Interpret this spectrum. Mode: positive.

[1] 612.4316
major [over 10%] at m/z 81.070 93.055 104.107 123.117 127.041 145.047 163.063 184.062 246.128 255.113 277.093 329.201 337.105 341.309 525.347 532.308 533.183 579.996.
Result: Fragments with one fitting formula: 104.107 C5H14NO+, 93.055 C3H9O3+, 81.070 C6H9+. Possible markers: 104.107 (choline). Retention time: 5.8 min.

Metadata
Sample origin: Homo sapiens
Instrument: impact
Extract: ethanol-water (9:1)
Clinical group: healthy
Method: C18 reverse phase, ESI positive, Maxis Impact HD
Time: day 6
Material: feces
Dataset: Malawi Legume Study
Accession: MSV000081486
